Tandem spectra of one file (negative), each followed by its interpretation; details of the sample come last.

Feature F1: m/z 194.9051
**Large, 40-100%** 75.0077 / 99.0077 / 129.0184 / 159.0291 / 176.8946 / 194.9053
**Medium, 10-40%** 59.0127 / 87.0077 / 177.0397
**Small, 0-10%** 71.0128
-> Mass differences fit H2O to 176.8946. No formula scored well. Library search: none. The spectrum may be mixed. Retention 10.4 min. CE 30.

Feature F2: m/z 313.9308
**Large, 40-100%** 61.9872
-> Likely inorganic or metal-containing ion. This scan alone may not settle the call. (p = 0.78). Retention 10.4 min. CE 30.

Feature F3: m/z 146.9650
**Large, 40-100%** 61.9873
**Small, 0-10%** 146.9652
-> Likely inorganic or metal-containing ion. (p = 0.65). Retention 10.4 min. CE 30.

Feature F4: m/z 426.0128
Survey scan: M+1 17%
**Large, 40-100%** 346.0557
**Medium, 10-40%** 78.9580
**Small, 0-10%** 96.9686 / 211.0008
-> The ion is C10H13N5O10PS-. Retention 10.4 min. CE 30.

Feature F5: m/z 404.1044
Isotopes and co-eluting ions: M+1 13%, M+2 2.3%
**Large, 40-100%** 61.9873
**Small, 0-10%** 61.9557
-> Tentative composition C12H22NO14-. (p = 0.55). Retention 10.4 min. CE 30.

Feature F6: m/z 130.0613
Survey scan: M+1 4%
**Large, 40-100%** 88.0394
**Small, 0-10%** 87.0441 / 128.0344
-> C4H8N3O2-; most likely C4H9N3O2 as [M-H]-. No structure assigned. (p = 0.78). Retention 10.4 min. CE 30.
Ranked candidates for C4H9N3O2 [M-H]-: Creatine, CN(CC(=O)O)C(=N)N: 14%; none of these: 86%
Fragment ions: 88.0394 = C3H6NO2- loss of CH2N2

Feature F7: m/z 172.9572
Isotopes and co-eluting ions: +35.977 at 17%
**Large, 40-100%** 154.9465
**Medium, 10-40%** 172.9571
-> Likely inorganic or metal-containing ion. (p = 0.80). Retention 10.5 min. CE 30.

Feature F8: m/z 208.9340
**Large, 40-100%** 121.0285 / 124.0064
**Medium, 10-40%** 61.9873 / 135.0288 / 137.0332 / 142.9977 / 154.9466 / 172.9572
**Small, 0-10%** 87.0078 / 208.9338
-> Mass differences fit HCl to 172.9572. No formula scored well. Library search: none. Retention 10.5 min. CE 30.

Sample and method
Organism: Mus musculus
Mass spectrometer: Thermo Q Exactive HF-X Orbitrap
Genotype: wild type
Extract: acetonitrile/methanol/water 4/4/2
Material: Liver
Method: HILIC negative mode
Treatment: fed (control)
Dataset: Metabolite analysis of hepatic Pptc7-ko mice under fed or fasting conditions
